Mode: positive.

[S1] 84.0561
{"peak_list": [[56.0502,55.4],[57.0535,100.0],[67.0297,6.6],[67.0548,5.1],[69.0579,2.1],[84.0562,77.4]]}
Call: Small ions: 67.0548 C5H7+, 67.0297 C3H3N2+, 56.0502 C3H6N+. tR 10.6 min.

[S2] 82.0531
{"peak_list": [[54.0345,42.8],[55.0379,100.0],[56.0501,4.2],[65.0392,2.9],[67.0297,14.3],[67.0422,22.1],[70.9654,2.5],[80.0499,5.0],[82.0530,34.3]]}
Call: Small ions: 67.0297 C3H3N2+, 54.0345 C3H4N+. tR 10.3 min.

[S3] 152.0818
{"peak_list": [[70.0657,25.6,"C4H8N+ (C3H2N2O lost)"],[71.0609,21.6,"C3H7N2+ (C4H3NO lost)"],[72.0449,37.3,"C3H6NO+ (C4H4N2 lost)"],[72.0813,19.9],[83.0608,18.8,"C4H7N2+ (C3H3NO lost)"],[95.0606,41.2,"C5H7N2+ (C2H3NO lost)"],[97.0762,20.0,"C5H9N2+ (C2HNO lost)"],[111.0918,71.6],[112.0872,100.0],[113.0712,19.8,"C5H9N2O+ (C2HN lost)"],[113.0905,18.9],[113.1074,27.5],[136.0869,28.3],[137.1071,28.2]]}
Call: Ion formula probably C7H10N3O+. tR 10.5 min.

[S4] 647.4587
{"peak_list": [[57.0706,57.9,"C4H9+"],[91.0547,10.1,"C7H7+"],[95.0496,9.9],[105.0701,6.3,"C8H9+"],[119.0855,6.3,"C9H11+"],[133.1010,5.8,"C10H13+"],[147.1167,60.2,"C11H15+"],[161.1318,3.8,"C12H17+"],[235.0516,40.4,"C12H12O3P+"],[291.1140,31.2,"C16H20O3P+"],[347.1767,19.0,"C20H28O3P+"],[385.2285,3.9],[441.2897,9.9],[647.4565,100.0,"precursor"]]}
Call: [M+H]+ of C42H63O3P; best candidate, uncertain: Irgafos 168, CC(C)(C)c1ccc(OP(Oc2ccc(C(C)(C)C)cc2C(C)(C)C)Oc2ccc(C(C)(C)C)cc2C(C)(C)C)c(C(C)(C)C)c1. Class: Benzene and substituted derivatives. tR 10.4 min.
Structure candidates for C42H63O3P [M+H]+, most likely first: Irgafos 168, CC(C)(C)c1ccc(OP(Oc2ccc(C(C)(C)C)cc2C(C)(C)C)Oc2ccc(C(C)(C)C)cc2C(C)(C)C)c(C(C)(C)C)c1 (0.51); tris(3,5-ditert-butylphenyl) phosphite, CC(C)(C)c1cc(OP(Oc2cc(C(C)(C)C)cc(C(C)(C)C)c2)Oc2cc(C(C)(C)C)cc(C(C)(C)C)c2)cc(C(C)(C)C)c1 (0.07); something else (0.42)

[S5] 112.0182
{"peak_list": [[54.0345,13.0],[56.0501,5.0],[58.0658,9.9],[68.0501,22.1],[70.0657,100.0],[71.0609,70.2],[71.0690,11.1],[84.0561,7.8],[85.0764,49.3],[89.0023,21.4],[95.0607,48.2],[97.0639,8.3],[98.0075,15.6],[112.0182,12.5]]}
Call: Not annotated. tR 10.3 min.

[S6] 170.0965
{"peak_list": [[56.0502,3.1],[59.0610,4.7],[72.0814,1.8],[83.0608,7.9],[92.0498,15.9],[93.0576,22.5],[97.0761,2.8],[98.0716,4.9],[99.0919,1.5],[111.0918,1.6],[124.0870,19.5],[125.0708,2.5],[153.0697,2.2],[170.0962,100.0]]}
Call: The ion is C12H12N+. tR 10.6 min.

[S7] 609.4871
{"peak_list": [[55.0549,5.1,"C4H7+"],[57.0706,5.5,"C4H9+"],[95.0857,4.2,"C7H11+"],[107.0859,4.3,"C8H11+"],[111.0442,15.3,"C6H7O2+"],[125.0596,5.5,"C7H9O2+"],[137.0959,6.4,"C9H13O+"],[163.1115,4.7,"C11H15O+"],[165.0909,100.0,"C10H13O2+"],[181.1221,12.6,"C11H17O2+"],[203.1066,7.9,"C13H15O2+"],[217.1221,6.4,"C14H17O2+"],[427.3562,4.9,"C29H47O2+"],[429.3740,5.4,"C29H49O2+"]]}
Call: Ion formula probably C40H65O4+. This scan alone may not settle the call. tR 10.4 min.

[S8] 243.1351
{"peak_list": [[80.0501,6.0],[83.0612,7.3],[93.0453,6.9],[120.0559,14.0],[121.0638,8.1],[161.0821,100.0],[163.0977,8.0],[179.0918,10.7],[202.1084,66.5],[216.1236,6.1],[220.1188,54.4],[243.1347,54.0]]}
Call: Small ions: 161.0821 C8H9N4+, 120.0559 C6H6N3+, 93.0453 C5H5N2+, 80.0501 C5H6N+. tR 10.3 min.

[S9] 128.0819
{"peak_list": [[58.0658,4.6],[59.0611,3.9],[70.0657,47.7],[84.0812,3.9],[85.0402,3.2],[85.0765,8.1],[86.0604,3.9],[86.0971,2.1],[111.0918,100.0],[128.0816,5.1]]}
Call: Ion formula probably C5H10N3O+. Some main peaks are unassigned, so the spectrum may be mixed. tR 10.6 min.

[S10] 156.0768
{"peak_list": [[56.0502,6.5,"C3H6N+"],[58.0657,7.3,"C3H8N+ (C3H2N2O2 lost)"],[69.0453,46.5,"C3H5N2+ (C3H5NO2 lost)"],[70.0657,8.1,"C4H8N+ (C2H2N2O2 lost)"],[72.0814,7.2,"C4H10N+ (C2N2O2 lost)"],[97.0763,11.0,"C5H9N2+ (CHNO2 lost)"],[98.0477,24.5],[98.0967,19.3],[110.0715,100.0,"C5H8N3+ histidine immonium"],[111.0919,6.1],[113.1075,5.9],[114.0662,6.1,"C4H8N3O+ (C2H2O lost)"],[139.0740,21.3,"C6H9N3O+•"],[156.0806,18.7]]}
Call: Likely histidine, NC(Cc1c[nH]cn1)C(=O)O (C6H9N3O2, [M+H]+). tR 10.2 min.
Structure candidates for C6H9N3O2 [M+H]+, most likely first: histidine, NC(Cc1c[nH]cn1)C(=O)O (0.76); something else (0.24)

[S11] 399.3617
{"peak_list": [[57.0706,6.3,"C4H9+"],[69.0704,6.7,"C5H9+"],[79.0549,5.5,"C6H7+"],[81.0703,11.2,"C6H9+"],[83.0860,5.5,"C6H11+"],[93.0702,5.6,"C7H9+"],[95.0858,12.1,"C7H11+"],[97.0651,72.8,"C6H9O+"],[105.0703,5.1,"C8H9+"],[109.0650,86.0,"C7H9O+"],[109.1014,4.7,"C8H13+"],[123.0805,9.7,"C8H11O+"],[381.3511,6.6,"C28H45+ (H2O lost)"],[399.3614,100.0,"precursor"]]}
Call: [M+H]+ of C28H46O; best candidate, uncertain: campest-4-en-3-one, CC(C)C(C)CCC(C)C1CCC2C3CCC4=CC(=O)CCC4(C)C3CCC12C. Class: Steroids and steroid derivatives. tR 10.4 min.
Structure candidates for C28H46O [M+H]+, most likely first: campest-4-en-3-one, CC(C)C(C)CCC(C)C1CCC2C3CCC4=CC(=O)CCC4(C)C3CCC12C (0.68); CCC(C)CCCC(C)C1CCC2C3CCC4=CC(=O)CCC4(C)C3CCC12C (0.03); something else (0.29)

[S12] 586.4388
{"peak_list": [[57.0706,32.4,"C4H9+"],[170.0364,16.1],[174.0307,11.2],[184.0524,9.6],[226.0993,10.3],[230.0933,3.0],[250.0623,85.5,"C12H13NO3P+"],[282.1608,6.3],[306.1247,53.2,"C16H21NO3P+"],[362.1872,70.3,"C20H29NO3P+"],[418.2498,80.9,"C24H37NO3P+"],[474.3125,100.0,"C28H45NO3P+"],[530.3752,96.2,"C32H53NO3P+ (C4H8 lost)"],[586.4343,40.7,"precursor"]]}
Call: Likely formula C36H60NO3P ([M+H]+, ion C36H61NO3P+). Class: Benzene and substituted derivatives. tR 10.4 min.
Structure candidates for C36H60NO3P [M+H]+, most likely first: CCCCN(CCCC)P(=O)(Oc1ccc(C(C)(C)C)cc1C(C)(C)C)Oc1ccc(C(C)(C)C)cc1C(C)(C)C (in silico) (0.11); CC(C)(C)c1cc(C(C)(C)C)c(OP(N)(=O)Oc2c(C(C)(C)C)cc(C(C)(C)C)cc2C(C)(C)C)c(C(C)(C)C)c1 (in silico) (0.03); something else (0.86)

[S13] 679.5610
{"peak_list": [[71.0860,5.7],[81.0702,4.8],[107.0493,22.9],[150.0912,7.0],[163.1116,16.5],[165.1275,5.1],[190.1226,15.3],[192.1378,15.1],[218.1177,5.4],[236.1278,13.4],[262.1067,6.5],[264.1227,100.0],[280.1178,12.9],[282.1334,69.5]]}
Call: Small ions: 165.1275 C11H17O+, 107.0493 C7H7O+, 71.0860 C5H11+. tR 10.3 min.

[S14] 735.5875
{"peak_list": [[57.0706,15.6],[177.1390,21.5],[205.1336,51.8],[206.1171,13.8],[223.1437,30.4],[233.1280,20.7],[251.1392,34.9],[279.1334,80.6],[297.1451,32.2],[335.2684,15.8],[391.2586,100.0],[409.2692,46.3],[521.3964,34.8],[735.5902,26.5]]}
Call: Formula candidates: C43H79N2O7+, score 0.60. If C43H79N2O7+: peaks explained: 521.3964 C30H53N2O5+, 409.2692 C22H37N2O5+, 391.2586 C22H35N2O4+, 297.1451 C14H21N2O5+, 279.1334 C14H19N2O4+, 251.1392 C13H19N2O3+, 233.1280 C13H17N2O2+, 223.1437 C12H19N2O2+, 206.1171 C12H16NO2+, 205.1336 C12H17N2O+, 177.1390 C11H17N2+, 57.0706 C4H9+. tR 10.5 min.

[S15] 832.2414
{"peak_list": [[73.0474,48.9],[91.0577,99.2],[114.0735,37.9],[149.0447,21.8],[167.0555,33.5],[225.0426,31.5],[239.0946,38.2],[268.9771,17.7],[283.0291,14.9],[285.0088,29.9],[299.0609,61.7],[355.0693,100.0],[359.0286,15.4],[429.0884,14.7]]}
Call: Likely siloxane background ion. tR 10.4 min.

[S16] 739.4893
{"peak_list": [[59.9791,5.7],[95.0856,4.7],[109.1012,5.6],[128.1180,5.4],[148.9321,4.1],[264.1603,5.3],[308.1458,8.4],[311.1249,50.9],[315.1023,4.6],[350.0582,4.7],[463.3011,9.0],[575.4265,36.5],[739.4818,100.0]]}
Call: Small ions: 128.1180 C6H14N3+, 109.1012 C8H13+, 95.0856 C7H11+. tR 10.4 min.

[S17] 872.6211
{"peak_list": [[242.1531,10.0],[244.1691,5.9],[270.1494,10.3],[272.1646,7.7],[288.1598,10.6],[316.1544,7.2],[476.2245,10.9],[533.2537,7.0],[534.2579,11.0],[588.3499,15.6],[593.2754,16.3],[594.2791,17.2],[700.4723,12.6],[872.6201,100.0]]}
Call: Unknown. tR 10.5 min.

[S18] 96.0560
{"peak_list": [[54.0346,83.1,"C3H4N+ (CH2N2 lost)"],[55.0298,37.4,"C2H3N2+ (C2H3N lost)"],[55.0380,12.0],[55.0424,22.7],[56.0501,7.0,"C3H6N+ (CN2 lost)"],[68.0500,26.6],[69.0453,25.0,"C3H5N2+ (HCN lost)"],[69.0534,8.0],[79.0548,8.6],[80.0500,7.6],[81.0452,100.0],[81.0577,24.0],[94.0654,3.0],[96.0560,89.2,"precursor"]]}
Call: Ion formula probably C4H6N3+. tR 10.7 min.
Structure candidates for C4H5N3 [M+H]+, most likely first: 2-aminopyrimidine, Nc1ncccn1 (0.14); something else (0.86)

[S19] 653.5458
{"peak_list": [[57.0706,11.7,"C4H9+"],[71.0861,11.9,"C5H11+"],[107.0493,37.2,"C7H7O+"],[121.0647,8.9,"C8H9O+"],[150.0912,16.1,"C9H12NO+"],[163.1116,21.6,"C11H15O+"],[165.1272,13.9,"C11H17O+"],[168.1016,7.4,"C9H14NO2+"],[190.1224,23.8,"C12H16NO+"],[192.1379,25.0,"C12H18NO+"],[218.1170,12.9,"C13H16NO2+"],[236.1276,13.7,"C13H18NO3+"],[264.1226,100.0,"C14H18NO4+"],[282.1331,77.9,"C14H20NO5+"]]}
Call: Ion formula probably C38H73N2O6+. The call may need more than this one scan. tR 10.3 min.

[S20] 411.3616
{"peak_list": [[55.0549,10.6,"C4H7+"],[57.0706,7.4,"C4H9+"],[69.0704,14.0,"C5H9+"],[71.0861,5.3,"C5H11+"],[81.0703,15.7,"C6H9+"],[83.0859,26.5,"C6H11+"],[93.0702,5.1,"C7H9+"],[95.0858,10.1,"C7H11+"],[97.0651,17.7,"C6H9O+"],[97.1015,4.2,"C7H13+"],[107.0857,4.8,"C8H11+"],[109.0649,12.7,"C7H9O+"],[161.0959,5.1,"C11H13O+"],[411.3613,100.0,"precursor"]]}
Call: [M+H]+ of C29H46O; best candidate, uncertain: Stigmasta-4,22-dien-3-one, CCC(C=CC(C)C1CCC2C3CCC4=CC(=O)CCC4(C)C3CCC12C)C(C)C. Class: Steroids and steroid derivatives. tR 10.5 min.
Structure candidates for C29H46O [M+H]+, most likely first: Stigmasta-4,22-dien-3-one, CCC(C=CC(C)C1CCC2C3CCC4=CC(=O)CCC4(C)C3CCC12C)C(C)C (0.54); something else (0.46)

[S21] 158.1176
{"peak_list": [[56.0502,31.3,"C3H6N+"],[57.0706,8.5,"C4H9+"],[59.0611,10.7],[69.0704,23.2,"C5H9+ (C3H7NO2 lost)"],[70.0656,12.0,"C4H8N+ (C4H8O2 lost)"],[70.9637,3.1],[86.0968,70.9,"C5H12N+ (C3H4O2 lost)"],[87.0557,48.9],[100.0762,5.2,"C5H10NO+ (C3H6O lost)"],[102.0553,21.2,"C4H8NO2+ (C4H8 lost)"],[102.0915,15.3,"C5H12NO+ (C3H4O lost)"],[112.1122,100.0,"C7H14N+ (CH2O2 lost)"],[130.1225,8.8,"C7H16NO+ (CO lost)"],[158.1173,22.8,"precursor"]]}
Call: Likely formula C8H15NO2 ([M+H]+, ion C8H16NO2+). tR 10.6 min.
Structure candidates for C8H15NO2 [M+H]+, most likely first: 2-(ethenylamino)-4-methylpentanoic acid, C=CNC(CC(C)C)C(=O)O (0.13); 2-methyl-4-(2-methylpropyl)-1,3-oxazolidin-5-one, CC(C)CC1NC(C)OC1=O (0.04); something else (0.83)

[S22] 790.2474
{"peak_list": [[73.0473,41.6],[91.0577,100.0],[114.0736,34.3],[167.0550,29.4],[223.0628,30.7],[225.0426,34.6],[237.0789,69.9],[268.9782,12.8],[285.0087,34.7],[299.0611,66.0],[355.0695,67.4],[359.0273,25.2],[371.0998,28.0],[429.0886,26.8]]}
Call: Likely siloxane background ion. tR 10.6 min.

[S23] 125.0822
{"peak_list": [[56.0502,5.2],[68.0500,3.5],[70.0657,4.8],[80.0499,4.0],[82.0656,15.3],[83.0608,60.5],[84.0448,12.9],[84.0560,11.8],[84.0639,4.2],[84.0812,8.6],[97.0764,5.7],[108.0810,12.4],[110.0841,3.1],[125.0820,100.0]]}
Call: Formula candidates: C5H9N4+, score 0.79. Top candidate: [M+H]+ of C5H8N4. If C5H9N4+: peaks explained: 84.0560 C3H6N3+, 83.0608 C4H7N2+, 70.0657 C4H8N+, 68.0500 C4H6N+, 56.0502 C3H6N+. tR 10.3 min.

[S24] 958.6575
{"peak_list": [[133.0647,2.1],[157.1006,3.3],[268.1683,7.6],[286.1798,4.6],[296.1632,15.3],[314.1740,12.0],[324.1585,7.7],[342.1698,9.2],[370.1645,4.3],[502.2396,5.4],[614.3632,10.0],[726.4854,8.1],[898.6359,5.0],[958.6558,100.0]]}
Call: Mass differences fit C2H4O2 to 898.6359. tR 10.5 min.

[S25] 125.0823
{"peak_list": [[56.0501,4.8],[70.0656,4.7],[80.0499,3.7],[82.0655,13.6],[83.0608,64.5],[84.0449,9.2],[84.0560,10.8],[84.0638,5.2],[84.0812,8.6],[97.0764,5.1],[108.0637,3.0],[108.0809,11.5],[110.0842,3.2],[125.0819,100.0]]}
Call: Formula candidates: C5H9N4+, score 0.83. Top candidate: [M+H]+ of C5H8N4. If C5H9N4+: peaks explained: 84.0560 C3H6N3+, 83.0608 C4H7N2+, 70.0656 C4H8N+, 56.0501 C3H6N+. tR 10.6 min.

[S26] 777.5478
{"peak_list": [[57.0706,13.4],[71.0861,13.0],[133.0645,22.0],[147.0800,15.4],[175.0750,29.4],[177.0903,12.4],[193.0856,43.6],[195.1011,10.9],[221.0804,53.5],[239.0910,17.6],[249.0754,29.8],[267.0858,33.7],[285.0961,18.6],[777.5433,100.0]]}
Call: Small ions: 71.0861 C5H11+, 57.0706 C4H9+. tR 10.5 min.

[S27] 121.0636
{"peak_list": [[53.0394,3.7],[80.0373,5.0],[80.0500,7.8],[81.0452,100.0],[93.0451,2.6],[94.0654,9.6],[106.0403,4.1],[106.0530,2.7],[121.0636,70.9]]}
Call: Small ions: 81.0452 C4H5N2+, 80.0500 C5H6N+. tR 10.4 min.

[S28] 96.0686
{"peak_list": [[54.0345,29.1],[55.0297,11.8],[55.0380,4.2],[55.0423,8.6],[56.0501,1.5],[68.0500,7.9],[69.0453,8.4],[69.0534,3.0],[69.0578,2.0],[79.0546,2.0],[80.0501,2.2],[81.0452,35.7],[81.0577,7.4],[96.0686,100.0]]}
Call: Small ions: 81.0452 C4H5N2+, 80.0501 C5H6N+, 69.0453 C3H5N2+, 68.0500 C4H6N+, 55.0297 C2H3N2+, 54.0345 C3H4N+. tR 10.5 min.

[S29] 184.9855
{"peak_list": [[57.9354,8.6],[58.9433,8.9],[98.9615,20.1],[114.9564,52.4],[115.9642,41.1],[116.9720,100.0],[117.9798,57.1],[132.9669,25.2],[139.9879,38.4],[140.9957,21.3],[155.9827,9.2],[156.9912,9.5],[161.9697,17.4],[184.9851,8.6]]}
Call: Likely inorganic or metal-containing ion. tR 10.6 min.

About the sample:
Mass spectrometer: Q Exactive Plus
State: PA
Material: backyard soil
Setting: city: Hummelstown
Method: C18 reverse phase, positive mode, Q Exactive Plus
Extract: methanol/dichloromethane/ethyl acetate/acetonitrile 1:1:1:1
Title: Universtiy of Oklahoma USA soils 2019
Tags: soil, citizen science
